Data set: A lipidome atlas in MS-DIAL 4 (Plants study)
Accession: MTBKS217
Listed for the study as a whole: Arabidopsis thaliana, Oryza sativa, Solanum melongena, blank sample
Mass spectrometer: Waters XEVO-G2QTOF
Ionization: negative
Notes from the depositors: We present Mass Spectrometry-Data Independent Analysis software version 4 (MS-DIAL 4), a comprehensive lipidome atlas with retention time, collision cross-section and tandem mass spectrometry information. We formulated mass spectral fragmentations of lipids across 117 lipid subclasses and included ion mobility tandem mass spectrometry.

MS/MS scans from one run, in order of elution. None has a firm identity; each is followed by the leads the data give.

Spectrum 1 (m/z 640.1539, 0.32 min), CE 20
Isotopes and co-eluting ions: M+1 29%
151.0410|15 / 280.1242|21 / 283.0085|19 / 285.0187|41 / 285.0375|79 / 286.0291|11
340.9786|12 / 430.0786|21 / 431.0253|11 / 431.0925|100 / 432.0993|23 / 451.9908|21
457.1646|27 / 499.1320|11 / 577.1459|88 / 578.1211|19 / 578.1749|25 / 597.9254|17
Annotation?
Mass differences fit C2H8NO4P to 499.1320. Candidate ion formulas, none certain: C24H34NO17S-, score 0.19.

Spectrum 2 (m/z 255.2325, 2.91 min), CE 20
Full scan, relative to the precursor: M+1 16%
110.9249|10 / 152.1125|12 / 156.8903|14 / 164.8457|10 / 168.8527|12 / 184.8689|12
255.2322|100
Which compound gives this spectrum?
Ion formula probably C16H31O2-. This scan alone may not settle the call.

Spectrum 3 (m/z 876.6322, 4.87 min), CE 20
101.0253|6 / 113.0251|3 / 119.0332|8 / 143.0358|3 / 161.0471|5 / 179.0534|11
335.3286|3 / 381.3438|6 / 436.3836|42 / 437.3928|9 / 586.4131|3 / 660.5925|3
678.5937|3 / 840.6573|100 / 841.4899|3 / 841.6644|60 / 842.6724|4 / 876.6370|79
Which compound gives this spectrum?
A weak lead: HexCer 42:2;O4, C48H91NO10, [M+Cl]-.
Peak assignments: 876.6370 C48H91ClNO10- precursor | 840.6573 C48H90NO10- loss of HCl | 437.3928 C29H54Cl- | 101.0253 C4H5O3-

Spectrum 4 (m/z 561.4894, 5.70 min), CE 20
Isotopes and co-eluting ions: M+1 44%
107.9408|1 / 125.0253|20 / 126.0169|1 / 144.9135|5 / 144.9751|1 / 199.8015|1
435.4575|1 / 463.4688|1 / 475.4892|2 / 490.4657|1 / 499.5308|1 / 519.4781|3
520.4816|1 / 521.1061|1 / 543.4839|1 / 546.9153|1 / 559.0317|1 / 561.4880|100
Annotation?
Mass differences fit C2H2O to 519.4781, C3H2O3 to 475.4892.

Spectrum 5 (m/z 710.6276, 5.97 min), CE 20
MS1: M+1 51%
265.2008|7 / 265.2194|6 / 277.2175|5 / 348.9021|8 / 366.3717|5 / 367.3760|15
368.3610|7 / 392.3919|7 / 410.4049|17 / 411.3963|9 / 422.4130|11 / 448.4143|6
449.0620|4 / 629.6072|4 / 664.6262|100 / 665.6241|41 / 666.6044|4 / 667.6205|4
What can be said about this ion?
A weak lead: Cer 42:1;O3, C42H83NO4, [M+HCOO]-.
Peak assignments: 666.6044 C41H80NO5- loss of C2H4O | 664.6262 C42H82NO4- loss of CH2O2 | 629.6072 C39H81O5- loss of C4H3NO | 448.4143 C29H54NO2- | 392.3919 C26H50NO- | 366.3717 C24H48NO- | 277.2175 C18H29O2- | 265.2194 C17H29O2- | 265.2008 C13H29O5-

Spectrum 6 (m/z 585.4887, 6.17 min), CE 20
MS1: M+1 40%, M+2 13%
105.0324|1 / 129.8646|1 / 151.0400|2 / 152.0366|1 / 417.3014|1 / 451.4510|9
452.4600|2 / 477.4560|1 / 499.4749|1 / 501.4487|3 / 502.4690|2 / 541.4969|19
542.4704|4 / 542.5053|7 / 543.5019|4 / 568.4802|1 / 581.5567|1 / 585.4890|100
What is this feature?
Ion formula probably C38H65O4-.
Peak assignments: 585.4890 C38H65O4- precursor | 541.4969 C37H65O2- loss of CO2 | 501.4487 C37H57- loss of CH8O4 | 451.4510 C30H59O2- | 417.3014 C26H41O4- | 151.0400 C8H7O3-

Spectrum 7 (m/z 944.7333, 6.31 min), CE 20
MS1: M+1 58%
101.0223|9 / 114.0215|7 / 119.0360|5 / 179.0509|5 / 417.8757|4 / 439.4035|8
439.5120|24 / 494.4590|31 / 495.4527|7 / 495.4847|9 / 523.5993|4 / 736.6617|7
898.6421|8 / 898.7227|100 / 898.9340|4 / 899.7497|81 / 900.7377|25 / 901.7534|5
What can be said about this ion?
Ion formula probably C53H103NO10P-.
Peak assignments: 900.7377 C52H103NO8P- loss of CO2 | 898.7227 C52H101NO8P- loss of CH2O2 | 736.6617 C42H91NO6P- | 495.4527 C35H59O- | 494.4590 C31H60NO3- | 179.0509 C13H7O- | 119.0360 C4H7O4-

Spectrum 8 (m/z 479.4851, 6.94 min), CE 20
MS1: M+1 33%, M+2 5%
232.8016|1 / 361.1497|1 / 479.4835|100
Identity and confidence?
Ion formula probably C32H63O2-. This scan alone may not settle the call.
